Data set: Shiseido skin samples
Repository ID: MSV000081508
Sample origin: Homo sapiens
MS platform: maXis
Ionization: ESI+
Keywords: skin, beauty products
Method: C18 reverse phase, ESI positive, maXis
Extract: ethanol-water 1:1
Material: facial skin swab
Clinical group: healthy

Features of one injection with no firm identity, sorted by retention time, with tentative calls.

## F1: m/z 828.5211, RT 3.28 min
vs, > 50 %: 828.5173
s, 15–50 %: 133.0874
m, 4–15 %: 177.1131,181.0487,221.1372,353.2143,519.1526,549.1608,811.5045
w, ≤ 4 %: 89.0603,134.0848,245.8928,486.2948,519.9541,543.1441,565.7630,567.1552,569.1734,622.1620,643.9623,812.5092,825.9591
Tentative composition C36H78NO19+. This scan alone may not settle the call.

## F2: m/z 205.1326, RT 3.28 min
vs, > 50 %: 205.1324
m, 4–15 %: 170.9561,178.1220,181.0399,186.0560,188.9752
Tentative composition C10H18N2NaO+. This scan alone may not settle the call.

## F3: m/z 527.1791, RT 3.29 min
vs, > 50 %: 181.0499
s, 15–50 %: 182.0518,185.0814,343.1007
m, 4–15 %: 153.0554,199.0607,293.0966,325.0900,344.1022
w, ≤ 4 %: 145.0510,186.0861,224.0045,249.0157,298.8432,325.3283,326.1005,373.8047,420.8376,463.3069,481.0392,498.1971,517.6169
Tentatively COc1cc(C(=O)OCC2OC(Oc3cc(OC)c(OC)c(OC)c3)C(O)C(O)C2O)cc(OC)c1O or a related isomer (C24H30O13, [M+H]+). Class: Tannins. Confidence 0.52.
Peak formulas, by exact mass: m/z 153.0554 C8H9O3+; m/z 181.0499 C9H9O4+; m/z 185.0814 C9H13O4+; m/z 199.0607 C9H11O5+; m/z 325.0900 C15H17O8+; m/z 343.1007 C15H19O9+
Structure candidates for C24H30O13 [M+H]+, most likely first: COc1cc(C(=O)OCC2OC(Oc3cc(OC)c(OC)c(OC)c3)C(O)C(O)C2O)cc(OC)c1O: 0.12; COc1cc(OC)c(OC2OC(COC(=O)c3cc(OC)c(O)c(OC)c3)C(O)C(O)C2O)c(OC)c1 (in silico): 0.04; not listed: 0.84

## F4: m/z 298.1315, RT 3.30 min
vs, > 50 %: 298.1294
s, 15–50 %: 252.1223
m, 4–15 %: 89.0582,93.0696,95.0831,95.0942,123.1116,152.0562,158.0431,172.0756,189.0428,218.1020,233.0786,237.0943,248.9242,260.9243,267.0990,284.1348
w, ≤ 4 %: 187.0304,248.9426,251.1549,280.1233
Tentative composition C14H20NO6+. This scan alone may not settle the call. Confidence 0.77.
Peak formulas, by exact mass: m/z 89.0582 C4H9O2+; m/z 93.0696 C7H9+; m/z 152.0562 C4H10NO5+; m/z 158.0431 C6H8NO4+; m/z 172.0756 C11H10NO+; m/z 218.1020 C9H16NO5+ loss of C5H4O; m/z 233.0786 C13H13O4+ loss of CH7NO2; m/z 252.1223 C13H18NO4+ loss of CH2O2; m/z 298.1294 C14H20NO6+ (precursor)

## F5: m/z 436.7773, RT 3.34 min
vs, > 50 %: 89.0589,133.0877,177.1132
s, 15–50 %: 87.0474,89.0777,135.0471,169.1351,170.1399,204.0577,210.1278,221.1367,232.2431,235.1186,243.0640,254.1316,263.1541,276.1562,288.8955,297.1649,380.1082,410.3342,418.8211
By mass alone: 89.0589 C4H9O2+. Possible markers: 89.0589 (polyethylene glycol unit).

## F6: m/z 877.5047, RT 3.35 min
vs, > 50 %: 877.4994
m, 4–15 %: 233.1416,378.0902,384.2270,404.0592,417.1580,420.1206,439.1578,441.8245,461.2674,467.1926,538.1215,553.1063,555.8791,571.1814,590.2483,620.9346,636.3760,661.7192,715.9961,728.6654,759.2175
Tentative composition C38H78NaO20+. This ion alone may not settle the call.

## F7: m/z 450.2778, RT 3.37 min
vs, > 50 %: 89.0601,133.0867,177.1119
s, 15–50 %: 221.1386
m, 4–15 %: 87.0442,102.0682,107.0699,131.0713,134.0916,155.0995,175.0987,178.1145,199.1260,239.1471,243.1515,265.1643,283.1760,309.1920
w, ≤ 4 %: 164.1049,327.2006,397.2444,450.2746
By mass alone: 89.0601 C4H9O2+, 87.0442 C4H7O2+. Possible markers: 89.0601 (polyethylene glycol unit).

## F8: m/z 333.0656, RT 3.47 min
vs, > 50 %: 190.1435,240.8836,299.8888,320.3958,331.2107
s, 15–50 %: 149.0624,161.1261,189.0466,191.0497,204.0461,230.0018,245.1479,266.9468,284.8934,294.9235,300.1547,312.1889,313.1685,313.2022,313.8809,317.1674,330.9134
Composition C12H14N4NaO4S+; not identified further. This ion alone may not settle the call. Some main peaks are unassigned, so the spectrum may be mixed.

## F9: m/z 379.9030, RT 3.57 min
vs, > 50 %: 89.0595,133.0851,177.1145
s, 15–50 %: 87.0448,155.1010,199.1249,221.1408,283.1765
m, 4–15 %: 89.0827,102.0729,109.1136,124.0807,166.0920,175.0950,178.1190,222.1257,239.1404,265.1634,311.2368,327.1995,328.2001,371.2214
By mass alone: 89.0595 C4H9O2+, 87.0448 C4H7O2+. Possible markers: 89.0595 (polyethylene glycol unit).

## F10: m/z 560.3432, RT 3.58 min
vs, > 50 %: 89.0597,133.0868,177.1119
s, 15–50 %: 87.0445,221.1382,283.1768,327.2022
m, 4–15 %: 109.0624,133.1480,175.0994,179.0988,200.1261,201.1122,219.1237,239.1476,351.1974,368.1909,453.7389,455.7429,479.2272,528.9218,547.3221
Formula candidates: C28H50NO10+ (70% of fragment height). By mass alone: 89.0597 C4H9O2+, 87.0445 C4H7O2+. Possible markers: 89.0597 (polyethylene glycol unit).

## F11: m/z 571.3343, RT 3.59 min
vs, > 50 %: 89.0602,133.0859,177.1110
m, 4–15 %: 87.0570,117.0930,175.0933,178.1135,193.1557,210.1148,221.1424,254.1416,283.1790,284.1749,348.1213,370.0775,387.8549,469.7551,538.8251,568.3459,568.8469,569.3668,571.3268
By mass alone: 89.0602 C4H9O2+, 87.0570 C3H7N2O+. Possible markers: 89.0602 (polyethylene glycol unit).

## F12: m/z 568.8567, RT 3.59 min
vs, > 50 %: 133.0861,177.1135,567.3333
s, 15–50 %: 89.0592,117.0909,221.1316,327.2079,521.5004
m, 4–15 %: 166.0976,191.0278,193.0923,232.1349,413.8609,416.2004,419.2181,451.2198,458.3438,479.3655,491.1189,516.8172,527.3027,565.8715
By mass alone: 89.0592 C4H9O2+. Possible markers: 89.0592 (polyethylene glycol unit).

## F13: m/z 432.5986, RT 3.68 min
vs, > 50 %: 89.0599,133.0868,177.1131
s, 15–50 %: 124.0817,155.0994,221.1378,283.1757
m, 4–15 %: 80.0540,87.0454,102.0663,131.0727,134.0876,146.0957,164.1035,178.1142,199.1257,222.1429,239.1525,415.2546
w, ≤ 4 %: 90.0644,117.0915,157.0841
By mass alone: 89.0599 C4H9O2+, 87.0454 C4H7O2+. Possible markers: 89.0599 (polyethylene glycol unit).

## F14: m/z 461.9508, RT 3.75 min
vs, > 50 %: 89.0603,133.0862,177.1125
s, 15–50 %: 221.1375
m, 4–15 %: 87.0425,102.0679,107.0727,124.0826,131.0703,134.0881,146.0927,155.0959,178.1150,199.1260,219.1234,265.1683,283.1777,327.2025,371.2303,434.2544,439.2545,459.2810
Formula candidates: C13H18BrKN3O4S2+ (68% of fragment height). By mass alone: 89.0603 C4H9O2+. Possible markers: 89.0603 (polyethylene glycol unit).

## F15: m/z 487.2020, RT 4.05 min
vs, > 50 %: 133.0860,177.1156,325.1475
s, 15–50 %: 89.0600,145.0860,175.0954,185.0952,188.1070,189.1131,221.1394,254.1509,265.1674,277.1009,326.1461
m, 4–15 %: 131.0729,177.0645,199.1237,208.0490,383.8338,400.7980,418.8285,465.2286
Precursor loses C6H10O5 to 325.1475. By mass alone: 89.0600 C4H9O2+. Possible markers: 89.0600 (polyethylene glycol unit).

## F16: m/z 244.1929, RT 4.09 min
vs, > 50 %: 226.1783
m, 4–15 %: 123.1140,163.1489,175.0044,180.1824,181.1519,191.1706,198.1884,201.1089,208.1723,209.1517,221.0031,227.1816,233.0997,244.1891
Tentative composition C13H26NO3+. This scan alone may not settle the call. Confidence 0.90.
Peak formulas, by exact mass: m/z 163.1489 C12H19+ loss of CH7NO3; m/z 208.1723 C13H22NO+ loss of 2 H2O; m/z 209.1517 C13H21O2+ loss of H2O + NH3; m/z 226.1783 C13H24NO2+ loss of H2O; m/z 244.1891 C13H26NO3+ (precursor)

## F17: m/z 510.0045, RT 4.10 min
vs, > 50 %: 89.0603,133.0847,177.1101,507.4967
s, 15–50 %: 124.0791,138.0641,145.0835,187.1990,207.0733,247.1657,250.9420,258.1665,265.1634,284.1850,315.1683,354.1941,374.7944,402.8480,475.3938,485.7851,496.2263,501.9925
By mass alone: 89.0603 C4H9O2+. Possible markers: 89.0603 (polyethylene glycol unit).

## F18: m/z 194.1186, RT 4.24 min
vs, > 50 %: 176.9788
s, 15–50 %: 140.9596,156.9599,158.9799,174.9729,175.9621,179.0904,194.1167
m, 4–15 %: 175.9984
Tentative composition C11H16NO2+. This scan alone may not settle the call. Some main peaks are unassigned, so the spectrum may be mixed.

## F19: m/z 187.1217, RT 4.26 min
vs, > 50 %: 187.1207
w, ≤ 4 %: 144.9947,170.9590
Composition C10H16N2Na+; not identified further. This ion alone may not settle the call.

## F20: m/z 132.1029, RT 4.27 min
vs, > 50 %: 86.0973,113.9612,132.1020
Ion C6H14NO2+, likely [M+H]+ of C6H13NO2; structure open. Class: Carboxylic acids and derivatives. This scan alone may not settle the call. Confidence 0.92.
Peak formulas, by exact mass: m/z 86.0973 C5H12N+ loss of CH2O2; m/z 132.1020 C6H14NO2+ (precursor)
Structure candidates for C6H13NO2 [M+H]+, most likely first: Leucine, CC(C)CC(N)C(=O)O: 0.44; Isoleucine, CCC(C)C(N)C(=O)O: 0.09; not listed: 0.47

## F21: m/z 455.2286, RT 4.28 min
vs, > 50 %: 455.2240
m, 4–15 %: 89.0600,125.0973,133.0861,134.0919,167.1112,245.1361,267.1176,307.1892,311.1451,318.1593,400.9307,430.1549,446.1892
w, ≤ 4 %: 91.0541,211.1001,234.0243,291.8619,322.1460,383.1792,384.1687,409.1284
Composition C21H36NaO9+; not identified further. This ion alone may not settle the call.

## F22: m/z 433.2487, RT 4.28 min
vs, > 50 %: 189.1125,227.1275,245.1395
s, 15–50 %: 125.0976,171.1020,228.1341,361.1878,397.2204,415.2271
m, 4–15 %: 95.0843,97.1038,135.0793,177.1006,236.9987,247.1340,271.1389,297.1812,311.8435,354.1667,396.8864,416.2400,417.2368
Tentative composition C21H37O9+.
Peak formulas, by exact mass: m/z 95.0843 C7H11+; m/z 125.0976 C8H13O+; m/z 135.0793 C9H11O+; m/z 171.1020 C9H15O3+; m/z 189.1125 C9H17O4+; m/z 227.1275 C12H19O4+; m/z 245.1395 C12H21O5+; m/z 271.1389 C10H23O8+; m/z 361.1878 C17H29O8+ loss of C4H8O; m/z 397.2204 C21H33O7+ loss of 2 H2O
